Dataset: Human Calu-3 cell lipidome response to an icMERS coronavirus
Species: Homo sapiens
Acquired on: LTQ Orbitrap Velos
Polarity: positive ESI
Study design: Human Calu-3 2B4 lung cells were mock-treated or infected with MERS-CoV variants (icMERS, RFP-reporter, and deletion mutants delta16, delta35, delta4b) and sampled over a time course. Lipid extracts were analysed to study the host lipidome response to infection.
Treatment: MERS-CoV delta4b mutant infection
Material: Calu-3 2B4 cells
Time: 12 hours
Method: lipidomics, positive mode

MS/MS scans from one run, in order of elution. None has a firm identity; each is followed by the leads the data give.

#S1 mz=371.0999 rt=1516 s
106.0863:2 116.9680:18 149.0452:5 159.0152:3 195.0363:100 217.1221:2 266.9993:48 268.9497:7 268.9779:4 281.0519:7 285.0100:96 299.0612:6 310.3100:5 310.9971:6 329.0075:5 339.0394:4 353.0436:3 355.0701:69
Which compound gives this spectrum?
Likely siloxane background ion.

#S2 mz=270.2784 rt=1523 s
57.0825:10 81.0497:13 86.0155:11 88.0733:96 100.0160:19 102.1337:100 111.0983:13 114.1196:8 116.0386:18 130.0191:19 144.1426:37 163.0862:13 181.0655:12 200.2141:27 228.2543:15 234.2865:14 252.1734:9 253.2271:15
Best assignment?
Ion formula probably C17H36NO+. Some main peaks are unassigned, so the spectrum may be mixed.

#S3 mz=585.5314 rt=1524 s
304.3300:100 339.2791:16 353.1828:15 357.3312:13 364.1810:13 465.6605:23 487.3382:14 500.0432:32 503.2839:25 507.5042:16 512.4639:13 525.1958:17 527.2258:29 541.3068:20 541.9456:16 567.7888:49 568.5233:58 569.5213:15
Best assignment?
The ion is C36H70N2NaO2+. This ion alone may not settle the call. Some main peaks are unassigned, so the spectrum may be mixed.

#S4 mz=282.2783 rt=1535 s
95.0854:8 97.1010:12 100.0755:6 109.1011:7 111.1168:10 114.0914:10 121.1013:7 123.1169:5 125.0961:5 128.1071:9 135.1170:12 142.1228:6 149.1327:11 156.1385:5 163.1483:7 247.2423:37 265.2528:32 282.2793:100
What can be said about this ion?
Tentatively the lipid FA 18:1 amide (C18H35NO, [M+H]+).
Assigned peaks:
m/z 95.0854 C7H11+
m/z 97.1010 C7H13+
m/z 100.0755 C5H10NO+
m/z 109.1011 C8H13+
m/z 111.1168 C8H15+
m/z 114.0914 C6H12NO+
m/z 121.1013 C9H13+
m/z 123.1169 C9H15+
m/z 125.0961 C8H13O+
m/z 128.1071 C7H14NO+
m/z 135.1170 C10H15+
m/z 142.1228 C8H16NO+
m/z 149.1327 C11H17+
m/z 156.1385 C9H18NO+
m/z 247.2423 C18H31+
m/z 265.2528 C18H33O+
m/z 282.2793 precursor

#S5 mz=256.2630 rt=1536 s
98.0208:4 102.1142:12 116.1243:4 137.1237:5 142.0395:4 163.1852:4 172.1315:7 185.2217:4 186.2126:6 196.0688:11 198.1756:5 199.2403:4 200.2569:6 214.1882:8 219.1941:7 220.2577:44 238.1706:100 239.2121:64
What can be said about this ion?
Ion formula probably C16H34NO+. A better scan would help confirm this. Some main peaks are unassigned, so the spectrum may be mixed.

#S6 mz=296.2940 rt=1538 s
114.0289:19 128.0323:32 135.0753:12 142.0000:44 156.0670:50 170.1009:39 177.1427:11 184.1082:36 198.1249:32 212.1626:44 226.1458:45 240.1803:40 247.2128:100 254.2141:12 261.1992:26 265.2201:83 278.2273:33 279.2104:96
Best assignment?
Ion formula probably C19H38NO+. A better scan would help confirm this. Some main peaks are unassigned, so the spectrum may be mixed.

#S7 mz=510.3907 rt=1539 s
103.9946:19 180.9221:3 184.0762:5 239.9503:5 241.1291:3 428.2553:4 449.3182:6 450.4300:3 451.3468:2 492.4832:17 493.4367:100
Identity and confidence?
Ion formula probably C26H57NO6P+. Some main peaks are unassigned, so the spectrum may be mixed.

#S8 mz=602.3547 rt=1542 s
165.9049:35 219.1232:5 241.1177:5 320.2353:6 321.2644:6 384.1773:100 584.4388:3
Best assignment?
[M+Na]+ of C34H49N3O5, probably Cn1c(=O)n(Cc2cc(C(C)(C)C)c(O)c(C(C)(C)C)c2)c(=O)n(Cc2cc(C(C)(C)C)c(O)c(C(C)(C)C)c2)c1=O. A better scan would help confirm this.
Assigned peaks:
m/z 219.1232 C10H19O5+
m/z 241.1177 C11H17N2O4+
m/z 320.2353 C21H31NNa+
m/z 321.2644 C17H37O5+
m/z 384.1773 C20H27NNaO5+
Structure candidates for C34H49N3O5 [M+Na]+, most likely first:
Cn1c(=O)n(Cc2cc(C(C)(C)C)c(O)c(C(C)(C)C)c2)c(=O)n(Cc2cc(C(C)(C)C)c(O)c(C(C)(C)C)c2)c1=O: 71%
not listed: 29%
